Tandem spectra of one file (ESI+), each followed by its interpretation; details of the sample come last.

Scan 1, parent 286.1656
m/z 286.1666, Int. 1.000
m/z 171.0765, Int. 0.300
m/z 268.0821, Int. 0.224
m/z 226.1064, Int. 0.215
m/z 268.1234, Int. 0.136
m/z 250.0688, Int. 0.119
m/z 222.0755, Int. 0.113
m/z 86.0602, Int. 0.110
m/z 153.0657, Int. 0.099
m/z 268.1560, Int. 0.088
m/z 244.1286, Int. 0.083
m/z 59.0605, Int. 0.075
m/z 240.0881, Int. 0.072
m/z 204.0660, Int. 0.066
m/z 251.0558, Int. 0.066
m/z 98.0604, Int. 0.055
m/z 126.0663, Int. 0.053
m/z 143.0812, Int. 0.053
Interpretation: Losses from the precursor: H2O to 268.1560. Low-mass fragments fit 126.0663 C5H8N3O+, 98.0604 C5H8NO+, 86.0602 C4H8NO+, 59.0605 C2H7N2+. Elutes at 2.1 min.

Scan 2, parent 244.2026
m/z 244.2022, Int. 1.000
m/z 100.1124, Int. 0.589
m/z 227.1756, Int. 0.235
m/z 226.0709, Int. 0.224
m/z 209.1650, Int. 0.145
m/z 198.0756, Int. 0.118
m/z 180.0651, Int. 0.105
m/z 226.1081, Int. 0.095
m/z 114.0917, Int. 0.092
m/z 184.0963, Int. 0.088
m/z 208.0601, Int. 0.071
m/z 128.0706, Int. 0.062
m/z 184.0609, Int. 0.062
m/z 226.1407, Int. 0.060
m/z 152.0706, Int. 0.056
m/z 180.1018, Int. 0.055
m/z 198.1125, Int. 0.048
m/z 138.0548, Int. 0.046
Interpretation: Ion C12H26N3O2+, likely [M+H]+ of C12H25N3O2; structure open. Elutes at 2.2 min.
Annotated peaks: m/z 100.1124 C6H14N+ (loss of C6H12N2O2); m/z 114.0917 C6H12NO+ (loss of C6H14N2O); m/z 128.0706 C6H10NO2+ (loss of C6H16N2); m/z 209.1650 C12H21N2O+ (loss of H2O + NH3); m/z 227.1756 C12H23N2O2+ (loss of NH3); m/z 244.2022 precursor

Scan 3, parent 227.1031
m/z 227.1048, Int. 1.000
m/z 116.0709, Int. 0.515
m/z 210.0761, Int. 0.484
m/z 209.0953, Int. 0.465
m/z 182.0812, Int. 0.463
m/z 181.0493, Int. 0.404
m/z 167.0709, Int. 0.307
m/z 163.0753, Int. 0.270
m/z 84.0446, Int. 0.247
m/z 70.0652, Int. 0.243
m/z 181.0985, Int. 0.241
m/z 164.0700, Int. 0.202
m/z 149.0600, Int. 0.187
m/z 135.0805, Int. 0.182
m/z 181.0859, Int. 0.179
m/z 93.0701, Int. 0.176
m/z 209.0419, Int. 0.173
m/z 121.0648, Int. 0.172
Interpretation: Losses from the precursor: NH3 to 210.0761, CH3NO to 182.0812. Low-mass fragments fit 167.0709 C9H11O3+, 135.0805 C9H11O+, 121.0648 C8H9O+, 116.0709 C5H10NO2+, 93.0701 C7H9+, 84.0446 C4H6NO+, 70.0652 C4H8N+. Possible markers: 84.0446 (glutamate or glutamine fragment), 70.0652 (proline immonium). Elutes at 2.6 min.

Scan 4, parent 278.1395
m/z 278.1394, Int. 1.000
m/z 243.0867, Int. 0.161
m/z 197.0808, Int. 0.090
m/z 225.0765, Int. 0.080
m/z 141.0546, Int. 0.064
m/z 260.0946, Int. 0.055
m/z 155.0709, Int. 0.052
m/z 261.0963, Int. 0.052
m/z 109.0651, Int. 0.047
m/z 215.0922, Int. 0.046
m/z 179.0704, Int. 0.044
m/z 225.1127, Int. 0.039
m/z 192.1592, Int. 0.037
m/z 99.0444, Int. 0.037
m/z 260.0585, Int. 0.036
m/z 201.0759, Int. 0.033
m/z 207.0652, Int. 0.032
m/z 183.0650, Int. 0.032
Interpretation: Low-mass fragments fit 155.0709 C8H11O3+, 109.0651 C7H9O+, 99.0444 C5H7O2+. Elutes at 2.7 min.

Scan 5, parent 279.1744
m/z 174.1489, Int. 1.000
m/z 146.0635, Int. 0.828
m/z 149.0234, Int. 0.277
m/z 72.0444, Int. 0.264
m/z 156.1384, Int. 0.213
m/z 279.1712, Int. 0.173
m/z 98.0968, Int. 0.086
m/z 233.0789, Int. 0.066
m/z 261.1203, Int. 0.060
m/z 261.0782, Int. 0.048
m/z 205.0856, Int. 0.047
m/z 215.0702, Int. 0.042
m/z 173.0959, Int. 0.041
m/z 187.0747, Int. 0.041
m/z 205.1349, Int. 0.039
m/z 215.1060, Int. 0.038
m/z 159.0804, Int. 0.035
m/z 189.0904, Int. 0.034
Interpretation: Low-mass fragments fit 156.1384 C9H18NO+, 98.0968 C6H12N+, 72.0444 C3H6NO+. Formula candidates: C12H27N2O3S+ (score 0.49, explains 65%). Elutes at 3.0 min.

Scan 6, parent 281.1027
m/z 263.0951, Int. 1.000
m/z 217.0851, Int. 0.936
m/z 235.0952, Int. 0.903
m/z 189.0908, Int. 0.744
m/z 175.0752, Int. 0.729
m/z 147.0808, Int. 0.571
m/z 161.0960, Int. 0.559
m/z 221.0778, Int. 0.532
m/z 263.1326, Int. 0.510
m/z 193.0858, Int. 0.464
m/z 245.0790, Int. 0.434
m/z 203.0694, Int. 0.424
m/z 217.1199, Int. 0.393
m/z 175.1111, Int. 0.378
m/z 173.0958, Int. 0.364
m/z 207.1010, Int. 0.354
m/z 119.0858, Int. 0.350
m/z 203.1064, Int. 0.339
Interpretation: Losses from the precursor: C2H2O3 to 207.1010. Low-mass fragments fit 119.0858 C9H11+. Elutes at 3.1 min.

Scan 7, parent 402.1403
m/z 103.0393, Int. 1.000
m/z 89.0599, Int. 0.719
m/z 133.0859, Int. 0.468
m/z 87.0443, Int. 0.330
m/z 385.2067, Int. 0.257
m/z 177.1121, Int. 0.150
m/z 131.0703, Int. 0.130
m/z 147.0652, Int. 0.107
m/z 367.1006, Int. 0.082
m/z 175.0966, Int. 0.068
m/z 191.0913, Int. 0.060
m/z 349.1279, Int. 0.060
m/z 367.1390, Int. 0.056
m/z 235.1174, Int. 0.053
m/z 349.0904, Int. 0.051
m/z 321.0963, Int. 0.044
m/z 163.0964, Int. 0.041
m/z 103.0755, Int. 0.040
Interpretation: Ion C17H24NO10+, likely [M+NH4]+ of C17H20O10; structure open. Elutes at 3.2 min.
Annotated peaks: m/z 87.0443 C4H7O2+; m/z 89.0599 C4H9O2+; m/z 103.0393 C4H7O3+; m/z 131.0703 C6H11O3+; m/z 133.0859 C6H13O3+; m/z 147.0652 C6H11O4+; m/z 163.0964 C7H15O4+; m/z 175.0966 C8H15O4+; m/z 177.1121 C8H17O4+; m/z 191.0913 C8H15O5+; m/z 235.1174 C10H19O6+ (loss of C7H5NO4); m/z 321.0963 C16H17O7+ (loss of CH7NO3); m/z 349.0904 C17H17O8+ (loss of 2 H2O + NH3)

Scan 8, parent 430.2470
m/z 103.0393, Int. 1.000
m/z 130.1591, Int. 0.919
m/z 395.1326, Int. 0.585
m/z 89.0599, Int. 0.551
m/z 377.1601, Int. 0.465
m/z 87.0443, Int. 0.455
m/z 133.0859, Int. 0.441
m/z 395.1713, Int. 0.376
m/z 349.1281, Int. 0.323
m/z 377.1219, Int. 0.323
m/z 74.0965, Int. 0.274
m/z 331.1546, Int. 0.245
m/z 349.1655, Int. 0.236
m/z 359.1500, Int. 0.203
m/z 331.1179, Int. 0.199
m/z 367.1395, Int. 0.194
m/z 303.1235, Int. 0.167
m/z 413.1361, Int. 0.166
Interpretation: Low-mass fragments fit 130.1591 C8H20N+, 103.0393 C4H7O3+, 89.0599 C4H9O2+, 87.0443 C4H7O2+, 74.0965 C4H12N+. Possible markers: 89.0599 (polyethylene glycol unit). Elutes at 3.8 min.

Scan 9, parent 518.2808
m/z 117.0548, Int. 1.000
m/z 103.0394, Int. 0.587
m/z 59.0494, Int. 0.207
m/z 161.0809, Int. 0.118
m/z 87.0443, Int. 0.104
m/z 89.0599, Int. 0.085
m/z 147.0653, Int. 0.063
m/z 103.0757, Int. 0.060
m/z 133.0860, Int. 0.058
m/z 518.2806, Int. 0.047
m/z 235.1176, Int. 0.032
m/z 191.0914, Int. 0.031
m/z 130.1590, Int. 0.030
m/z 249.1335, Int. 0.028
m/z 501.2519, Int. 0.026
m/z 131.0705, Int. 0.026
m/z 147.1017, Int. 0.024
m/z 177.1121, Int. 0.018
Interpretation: Tentatively COC(=O)COCCOCCOCCOCCOCCOCCOCCOCCOCC(=O)O (C21H40O13, [M+NH4]+). Class: Carboxylic acids and derivatives. Elutes at 3.9 min.
Ranked candidates for C21H40O13 [M+NH4]+: COC(=O)COCCOCCOCCOCCOCCOCCOCCOCCOCC(=O)O 0.66; other 0.34
Annotated peaks: m/z 59.0494 C3H7O+; m/z 87.0443 C4H7O2+; m/z 89.0599 C4H9O2+; m/z 103.0394 C4H7O3+; m/z 103.0757 C5H11O2+; m/z 117.0548 C5H9O3+; m/z 133.0860 C6H13O3+; m/z 147.0653 C6H11O4+; m/z 161.0809 C7H13O4+; m/z 518.2806 precursor

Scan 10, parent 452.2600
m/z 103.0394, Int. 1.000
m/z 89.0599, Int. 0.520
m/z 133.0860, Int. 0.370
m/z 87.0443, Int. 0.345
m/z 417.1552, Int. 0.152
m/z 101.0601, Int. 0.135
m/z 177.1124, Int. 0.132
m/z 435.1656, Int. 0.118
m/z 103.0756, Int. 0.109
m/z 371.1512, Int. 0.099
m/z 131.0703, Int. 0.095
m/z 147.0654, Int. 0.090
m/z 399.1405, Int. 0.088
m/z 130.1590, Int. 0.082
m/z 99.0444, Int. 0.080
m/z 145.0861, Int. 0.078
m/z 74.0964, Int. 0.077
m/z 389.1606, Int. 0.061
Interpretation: Low-mass fragments fit 145.0861 C7H13O3+, 133.0860 C6H13O3+, 131.0703 C6H11O3+, 130.1590 C8H20N+, 103.0756 C5H11O2+, 103.0394 C4H7O3+, 101.0601 C5H9O2+, 99.0444 C5H7O2+, 89.0599 C4H9O2+, 87.0443 C4H7O2+, 74.0964 C4H12N+. Possible markers: 133.0860 (polyethylene glycol unit), 89.0599 (polyethylene glycol unit). Elutes at 3.9 min.

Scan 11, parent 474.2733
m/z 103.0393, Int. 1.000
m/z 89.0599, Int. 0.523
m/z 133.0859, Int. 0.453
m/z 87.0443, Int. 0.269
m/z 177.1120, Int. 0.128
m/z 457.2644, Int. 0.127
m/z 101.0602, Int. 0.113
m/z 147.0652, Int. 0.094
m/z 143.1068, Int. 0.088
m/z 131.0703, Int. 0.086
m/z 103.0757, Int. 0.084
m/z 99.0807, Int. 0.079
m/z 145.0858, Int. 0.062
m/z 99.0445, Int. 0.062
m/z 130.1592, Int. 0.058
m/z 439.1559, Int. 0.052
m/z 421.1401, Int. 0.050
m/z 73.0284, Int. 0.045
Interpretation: Ion formula probably C24H41KN3O4+. Another ion of the same compound would help confirm this. Elutes at 3.9 min.
Annotated peaks: m/z 73.0284 C3H5O2+; m/z 87.0443 C4H7O2+; m/z 99.0445 C5H7O2+; m/z 99.0807 C6H11O+; m/z 101.0602 C5H9O2+; m/z 103.0393 C4H7O3+; m/z 103.0757 C5H11O2+; m/z 130.1592 C8H20N+; m/z 131.0703 C6H11O3+; m/z 143.1068 C8H15O2+; m/z 145.0858 C7H13O3+; m/z 147.0652 C6H11O4+

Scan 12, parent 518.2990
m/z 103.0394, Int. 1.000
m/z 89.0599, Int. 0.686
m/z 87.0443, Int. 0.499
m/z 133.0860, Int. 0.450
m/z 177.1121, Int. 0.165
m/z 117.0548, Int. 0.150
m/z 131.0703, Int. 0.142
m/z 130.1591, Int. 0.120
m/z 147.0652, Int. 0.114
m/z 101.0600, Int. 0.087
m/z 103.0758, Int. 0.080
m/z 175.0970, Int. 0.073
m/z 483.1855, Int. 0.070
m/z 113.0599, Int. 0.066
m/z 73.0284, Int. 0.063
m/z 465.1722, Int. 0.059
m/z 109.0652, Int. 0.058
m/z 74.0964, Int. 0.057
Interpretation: Low-mass fragments fit 133.0860 C6H13O3+, 131.0703 C6H11O3+, 130.1591 C8H20N+, 117.0548 C5H9O3+, 113.0599 C6H9O2+, 109.0652 C7H9O+, 103.0758 C5H11O2+, 103.0394 C4H7O3+, 101.0600 C5H9O2+, 89.0599 C4H9O2+, 87.0443 C4H7O2+, 74.0964 C4H12N+, 73.0284 C3H5O2+. Possible markers: 133.0860 (polyethylene glycol unit), 89.0599 (polyethylene glycol unit). Formula candidates: C25H44NO10+ (score 0.15, explains 94%). Elutes at 4.0 min.

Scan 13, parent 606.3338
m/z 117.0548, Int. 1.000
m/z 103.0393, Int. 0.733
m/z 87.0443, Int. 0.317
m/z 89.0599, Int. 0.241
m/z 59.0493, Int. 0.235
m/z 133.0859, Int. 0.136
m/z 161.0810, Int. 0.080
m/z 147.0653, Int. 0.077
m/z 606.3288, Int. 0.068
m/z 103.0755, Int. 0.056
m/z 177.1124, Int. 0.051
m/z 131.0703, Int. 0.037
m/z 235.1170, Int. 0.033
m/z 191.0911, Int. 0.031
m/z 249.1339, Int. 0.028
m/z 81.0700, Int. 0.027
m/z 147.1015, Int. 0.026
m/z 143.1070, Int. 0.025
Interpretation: [M+NH4]+ of C25H48O15, probably COC(=O)COCCOCCOCCOCCOCCOCCOCCOCCOCCOCCOCC(=O)O. Class: Carboxylic acids and derivatives. Elutes at 4.0 min.
Ranked candidates for C25H48O15 [M+NH4]+: COC(=O)COCCOCCOCCOCCOCCOCCOCCOCCOCCOCCOCC(=O)O 0.70; other 0.30
Annotated peaks: m/z 59.0493 C3H7O+; m/z 87.0443 C4H7O2+; m/z 89.0599 C4H9O2+; m/z 103.0393 C4H7O3+; m/z 103.0755 C5H11O2+; m/z 117.0548 C5H9O3+; m/z 133.0859 C6H13O3+; m/z 147.0653 C6H11O4+; m/z 161.0810 C7H13O4+; m/z 177.1124 C8H17O4+; m/z 606.3288 precursor

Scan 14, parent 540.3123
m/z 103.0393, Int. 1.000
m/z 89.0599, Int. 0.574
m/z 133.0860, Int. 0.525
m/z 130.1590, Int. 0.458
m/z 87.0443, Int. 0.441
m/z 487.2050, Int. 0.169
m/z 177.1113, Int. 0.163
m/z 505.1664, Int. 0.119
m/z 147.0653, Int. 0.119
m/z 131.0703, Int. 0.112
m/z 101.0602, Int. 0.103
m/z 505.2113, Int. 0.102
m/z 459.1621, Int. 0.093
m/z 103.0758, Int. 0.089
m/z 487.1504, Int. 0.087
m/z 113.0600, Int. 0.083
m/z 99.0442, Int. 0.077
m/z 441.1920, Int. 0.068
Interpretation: Low-mass fragments fit 133.0860 C6H13O3+, 131.0703 C6H11O3+, 130.1590 C8H20N+, 113.0600 C6H9O2+, 103.0758 C5H11O2+, 103.0393 C4H7O3+, 101.0602 C5H9O2+, 99.0442 C5H7O2+, 89.0599 C4H9O2+, 87.0443 C4H7O2+. Possible markers: 133.0860 (polyethylene glycol unit), 89.0599 (polyethylene glycol unit). Elutes at 4.1 min.

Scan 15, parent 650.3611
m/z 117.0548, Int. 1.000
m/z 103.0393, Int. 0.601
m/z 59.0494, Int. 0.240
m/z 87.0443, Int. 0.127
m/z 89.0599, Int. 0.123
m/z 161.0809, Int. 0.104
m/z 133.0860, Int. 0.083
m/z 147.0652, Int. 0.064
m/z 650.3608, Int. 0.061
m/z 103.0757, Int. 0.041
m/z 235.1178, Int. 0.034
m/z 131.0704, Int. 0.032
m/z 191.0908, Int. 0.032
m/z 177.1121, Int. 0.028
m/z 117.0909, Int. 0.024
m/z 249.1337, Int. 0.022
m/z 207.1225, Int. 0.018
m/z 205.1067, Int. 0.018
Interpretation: [M+NH4]+ of C27H52O16, probably COC(=O)COCCOCCOCCOCCOCCOCCOCCOCCOCCOCCOCCOCC(=O)O. Class: Carboxylic acids and derivatives. Elutes at 4.1 min.
Ranked candidates for C27H52O16 [M+NH4]+: COC(=O)COCCOCCOCCOCCOCCOCCOCCOCCOCCOCCOCCOCC(=O)O 0.70; other 0.30
Annotated peaks: m/z 59.0494 C3H7O+; m/z 87.0443 C4H7O2+; m/z 89.0599 C4H9O2+; m/z 103.0393 C4H7O3+; m/z 103.0757 C5H11O2+; m/z 117.0548 C5H9O3+; m/z 133.0860 C6H13O3+; m/z 147.0652 C6H11O4+; m/z 161.0809 C7H13O4+; m/z 650.3608 precursor

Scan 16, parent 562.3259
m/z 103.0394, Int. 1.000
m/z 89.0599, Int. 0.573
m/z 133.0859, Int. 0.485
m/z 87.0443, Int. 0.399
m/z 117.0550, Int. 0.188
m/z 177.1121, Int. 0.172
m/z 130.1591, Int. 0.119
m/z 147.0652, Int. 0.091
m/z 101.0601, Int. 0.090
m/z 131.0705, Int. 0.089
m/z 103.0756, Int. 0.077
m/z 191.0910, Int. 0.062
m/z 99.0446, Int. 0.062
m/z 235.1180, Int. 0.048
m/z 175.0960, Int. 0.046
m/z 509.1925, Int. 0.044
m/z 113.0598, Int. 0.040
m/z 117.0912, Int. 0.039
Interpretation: Low-mass fragments fit 133.0859 C6H13O3+, 131.0705 C6H11O3+, 130.1591 C8H20N+, 117.0550 C5H9O3+, 103.0756 C5H11O2+, 103.0394 C4H7O3+, 101.0601 C5H9O2+, 99.0446 C5H7O2+, 89.0599 C4H9O2+, 87.0443 C4H7O2+. Possible markers: 133.0859 (polyethylene glycol unit), 89.0599 (polyethylene glycol unit). Formula candidates: C27H48NO11+ (score 0.17, explains 97%). Elutes at 4.1 min.

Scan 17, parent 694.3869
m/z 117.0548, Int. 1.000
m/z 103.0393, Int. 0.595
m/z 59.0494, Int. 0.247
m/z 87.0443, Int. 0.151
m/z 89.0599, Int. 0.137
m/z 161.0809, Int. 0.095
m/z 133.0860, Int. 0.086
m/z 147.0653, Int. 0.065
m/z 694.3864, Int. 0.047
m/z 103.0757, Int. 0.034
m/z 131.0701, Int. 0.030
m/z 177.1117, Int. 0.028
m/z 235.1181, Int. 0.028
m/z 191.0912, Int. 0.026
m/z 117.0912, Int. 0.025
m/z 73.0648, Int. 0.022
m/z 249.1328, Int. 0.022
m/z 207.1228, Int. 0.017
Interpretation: Tentatively COC(=O)COCCOCCOCCOCCOCCOCCOCCOCCOCCOCCOCCOCCOCC(=O)O (C29H56O17, [M+NH4]+). Class: Carboxylic acids and derivatives. Elutes at 4.1 min.
Ranked candidates for C29H56O17 [M+NH4]+: COC(=O)COCCOCCOCCOCCOCCOCCOCCOCCOCCOCCOCCOCCOCC(=O)O 0.62; other 0.38
Annotated peaks: m/z 59.0494 C3H7O+; m/z 87.0443 C4H7O2+; m/z 89.0599 C4H9O2+; m/z 103.0393 C4H7O3+; m/z 117.0548 C5H9O3+; m/z 133.0860 C6H13O3+; m/z 147.0653 C6H11O4+; m/z 161.0809 C7H13O4+; m/z 694.3864 precursor

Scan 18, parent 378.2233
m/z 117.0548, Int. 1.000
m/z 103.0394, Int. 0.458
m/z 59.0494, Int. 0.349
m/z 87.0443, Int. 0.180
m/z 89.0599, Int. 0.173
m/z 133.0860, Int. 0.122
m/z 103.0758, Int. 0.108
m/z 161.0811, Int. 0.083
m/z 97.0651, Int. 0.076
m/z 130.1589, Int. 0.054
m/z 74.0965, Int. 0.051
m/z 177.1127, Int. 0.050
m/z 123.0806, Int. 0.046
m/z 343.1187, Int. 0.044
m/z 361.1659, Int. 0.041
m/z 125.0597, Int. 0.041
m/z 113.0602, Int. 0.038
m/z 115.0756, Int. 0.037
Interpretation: Low-mass fragments fit 133.0860 C6H13O3+, 130.1589 C8H20N+, 117.0548 C5H9O3+, 103.0758 C5H11O2+, 103.0394 C4H7O3+, 97.0651 C6H9O+, 89.0599 C4H9O2+, 87.0443 C4H7O2+, 74.0965 C4H12N+, 59.0494 C3H7O+. Possible markers: 89.0599 (polyethylene glycol unit). Formula candidates: C16H32N3O7+ (score 0.16, explains 91%). Elutes at 4.2 min.

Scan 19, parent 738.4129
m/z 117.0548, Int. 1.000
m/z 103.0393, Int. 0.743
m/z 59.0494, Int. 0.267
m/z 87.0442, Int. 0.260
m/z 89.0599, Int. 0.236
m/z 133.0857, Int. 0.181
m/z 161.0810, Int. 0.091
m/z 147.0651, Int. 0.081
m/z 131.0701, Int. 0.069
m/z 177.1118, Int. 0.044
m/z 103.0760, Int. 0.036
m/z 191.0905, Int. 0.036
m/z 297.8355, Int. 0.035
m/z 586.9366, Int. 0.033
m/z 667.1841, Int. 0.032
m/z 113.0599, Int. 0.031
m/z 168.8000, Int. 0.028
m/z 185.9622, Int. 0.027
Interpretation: Tentatively COC(=O)COCCOCCOCCOCCOCCOCCOCCOCCOCCOCCOCCOCCOCCOCC(=O)O (C31H60O18, [M+NH4]+). Class: Carboxylic acids and derivatives. Elutes at 4.2 min.
Ranked candidates for C31H60O18 [M+NH4]+: COC(=O)COCCOCCOCCOCCOCCOCCOCCOCCOCCOCCOCCOCCOCCOCC(=O)O 0.54; other 0.46
Annotated peaks: m/z 59.0494 C3H7O+; m/z 87.0442 C4H7O2+; m/z 89.0599 C4H9O2+; m/z 103.0393 C4H7O3+; m/z 117.0548 C5H9O3+; m/z 131.0701 C6H11O3+; m/z 133.0857 C6H13O3+; m/z 147.0651 C6H11O4+; m/z 161.0810 C7H13O4+; m/z 177.1118 C8H17O4+

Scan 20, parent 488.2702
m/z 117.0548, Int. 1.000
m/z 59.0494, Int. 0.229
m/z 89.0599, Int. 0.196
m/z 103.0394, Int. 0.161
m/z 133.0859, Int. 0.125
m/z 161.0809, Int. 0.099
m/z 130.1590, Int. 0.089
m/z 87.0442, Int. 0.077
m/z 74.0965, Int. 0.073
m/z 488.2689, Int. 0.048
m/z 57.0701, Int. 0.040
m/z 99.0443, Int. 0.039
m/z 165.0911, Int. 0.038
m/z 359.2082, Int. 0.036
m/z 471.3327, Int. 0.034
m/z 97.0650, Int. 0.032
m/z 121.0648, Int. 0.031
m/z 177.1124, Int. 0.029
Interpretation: Ion C20H42NO12+, likely [M+NH4]+ of C20H38O12; structure open. Class: Carboxylic acids and derivatives. Elutes at 4.3 min.
Ranked candidates for C20H38O12 [M+NH4]+: O=C(O)CCOCCOCCOCCOCCOCCOCCOCCOCCC(=O)O 0.30; COC(=O)COCCOCCOCCOCCOCCOCCOCCOCC(=O)OC 0.30; other 0.40
Annotated peaks: m/z 59.0494 C3H7O+; m/z 87.0442 C4H7O2+; m/z 89.0599 C4H9O2+; m/z 103.0394 C4H7O3+; m/z 117.0548 C5H9O3+; m/z 133.0859 C6H13O3+; m/z 161.0809 C7H13O4+; m/z 488.2689 precursor

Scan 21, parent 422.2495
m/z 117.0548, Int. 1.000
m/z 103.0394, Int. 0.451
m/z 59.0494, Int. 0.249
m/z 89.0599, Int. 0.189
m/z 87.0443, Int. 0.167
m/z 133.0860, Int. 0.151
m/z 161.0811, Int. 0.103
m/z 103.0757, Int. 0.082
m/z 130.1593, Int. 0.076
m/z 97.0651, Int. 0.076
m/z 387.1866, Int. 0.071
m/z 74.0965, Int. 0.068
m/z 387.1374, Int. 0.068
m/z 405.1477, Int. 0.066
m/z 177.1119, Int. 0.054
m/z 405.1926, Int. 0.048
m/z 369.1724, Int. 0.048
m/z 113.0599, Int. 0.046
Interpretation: Low-mass fragments fit 133.0860 C6H13O3+, 130.1593 C8H20N+, 117.0548 C5H9O3+, 103.0757 C5H11O2+, 103.0394 C4H7O3+, 97.0651 C6H9O+, 89.0599 C4H9O2+, 87.0443 C4H7O2+, 74.0965 C4H12N+, 59.0494 C3H7O+. Possible markers: 133.0860 (polyethylene glycol unit), 89.0599 (polyethylene glycol unit). Elutes at 4.3 min.

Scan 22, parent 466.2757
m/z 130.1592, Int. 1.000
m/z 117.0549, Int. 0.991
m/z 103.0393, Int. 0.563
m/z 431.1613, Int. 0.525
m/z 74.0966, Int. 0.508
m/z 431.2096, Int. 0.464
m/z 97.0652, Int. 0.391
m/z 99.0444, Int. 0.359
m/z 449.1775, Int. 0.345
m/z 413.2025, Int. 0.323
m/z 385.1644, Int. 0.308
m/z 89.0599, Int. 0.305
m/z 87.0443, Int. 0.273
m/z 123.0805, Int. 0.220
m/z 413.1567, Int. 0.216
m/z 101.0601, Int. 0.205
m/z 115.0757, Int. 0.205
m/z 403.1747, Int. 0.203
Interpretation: Low-mass fragments fit 130.1592 C8H20N+, 123.0805 C8H11O+, 117.0549 C5H9O3+, 115.0757 C6H11O2+, 103.0393 C4H7O3+, 101.0601 C5H9O2+, 99.0444 C5H7O2+, 97.0652 C6H9O+, 89.0599 C4H9O2+, 87.0443 C4H7O2+, 74.0966 C4H12N+. Possible markers: 89.0599 (polyethylene glycol unit). Elutes at 4.4 min.

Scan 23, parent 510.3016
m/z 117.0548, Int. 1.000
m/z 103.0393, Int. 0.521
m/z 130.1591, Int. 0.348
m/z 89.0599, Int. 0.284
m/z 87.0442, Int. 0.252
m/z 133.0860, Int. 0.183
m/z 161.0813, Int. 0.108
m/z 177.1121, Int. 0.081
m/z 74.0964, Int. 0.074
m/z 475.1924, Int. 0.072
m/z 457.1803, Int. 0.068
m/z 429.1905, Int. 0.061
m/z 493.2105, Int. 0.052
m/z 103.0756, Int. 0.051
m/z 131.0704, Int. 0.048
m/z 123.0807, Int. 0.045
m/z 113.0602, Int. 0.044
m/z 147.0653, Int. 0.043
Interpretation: Low-mass fragments fit 133.0860 C6H13O3+, 130.1591 C8H20N+, 117.0548 C5H9O3+, 103.0756 C5H11O2+, 103.0393 C4H7O3+, 89.0599 C4H9O2+, 87.0442 C4H7O2+, 74.0964 C4H12N+. Possible markers: 133.0860 (polyethylene glycol unit), 89.0599 (polyethylene glycol unit). Elutes at 4.5 min.

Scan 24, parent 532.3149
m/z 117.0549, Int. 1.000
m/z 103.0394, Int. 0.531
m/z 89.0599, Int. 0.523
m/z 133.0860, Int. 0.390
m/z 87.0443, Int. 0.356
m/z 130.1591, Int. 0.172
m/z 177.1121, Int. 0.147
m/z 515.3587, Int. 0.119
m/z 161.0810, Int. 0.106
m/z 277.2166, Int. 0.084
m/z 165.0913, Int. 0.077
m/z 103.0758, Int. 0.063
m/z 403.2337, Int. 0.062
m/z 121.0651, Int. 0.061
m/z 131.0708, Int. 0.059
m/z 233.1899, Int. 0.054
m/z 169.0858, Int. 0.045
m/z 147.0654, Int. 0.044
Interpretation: Ion formula probably C26H46NO10+. This spectrum alone may not be enough to confirm it. Elutes at 4.5 min.
Annotated peaks: m/z 87.0443 C4H7O2+; m/z 89.0599 C4H9O2+; m/z 103.0394 C4H7O3+; m/z 103.0758 C5H11O2+; m/z 117.0549 C5H9O3+; m/z 121.0651 C8H9O+; m/z 131.0708 C6H11O3+; m/z 133.0860 C6H13O3+; m/z 147.0654 C6H11O4+; m/z 161.0810 C7H13O4+; m/z 165.0913 C10H13O2+; m/z 169.0858 C9H13O3+; m/z 177.1121 C8H17O4+; m/z 233.1899 C16H25O+; m/z 277.2166 C18H29O2+; m/z 403.2337 C20H35O8+ (loss of C6H11NO2)

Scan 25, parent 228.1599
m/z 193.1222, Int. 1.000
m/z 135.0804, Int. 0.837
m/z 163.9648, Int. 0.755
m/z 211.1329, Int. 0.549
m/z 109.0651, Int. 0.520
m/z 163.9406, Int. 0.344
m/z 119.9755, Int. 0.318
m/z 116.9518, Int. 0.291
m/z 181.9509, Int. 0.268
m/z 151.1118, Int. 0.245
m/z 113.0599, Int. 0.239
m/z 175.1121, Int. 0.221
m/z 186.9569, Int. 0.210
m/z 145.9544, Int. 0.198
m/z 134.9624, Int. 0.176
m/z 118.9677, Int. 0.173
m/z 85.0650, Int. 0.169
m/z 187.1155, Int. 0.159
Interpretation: Ion C12H22NO3+, likely [M+NH4]+ of C12H18O3; structure open. A better scan would help confirm this. Elutes at 5.0 min.
Annotated peaks: m/z 85.0650 C5H9O+ (loss of C7H13NO2); m/z 109.0651 C7H9O+ (loss of C5H13NO2); m/z 113.0599 C6H9O2+ (loss of C6H13NO); m/z 135.0804 C9H11O+ (loss of C3H11NO2); m/z 151.1118 C10H15O+ (loss of C2H7NO2); m/z 175.1121 C12H15O+ (loss of 2 H2O + NH3); m/z 193.1222 C12H17O2+ (loss of H2O + NH3); m/z 211.1329 C12H19O3+ (loss of NH3)

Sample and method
Organism listed for the study: Cyanobacteria
Mass spectrometer: Q Exactive
Study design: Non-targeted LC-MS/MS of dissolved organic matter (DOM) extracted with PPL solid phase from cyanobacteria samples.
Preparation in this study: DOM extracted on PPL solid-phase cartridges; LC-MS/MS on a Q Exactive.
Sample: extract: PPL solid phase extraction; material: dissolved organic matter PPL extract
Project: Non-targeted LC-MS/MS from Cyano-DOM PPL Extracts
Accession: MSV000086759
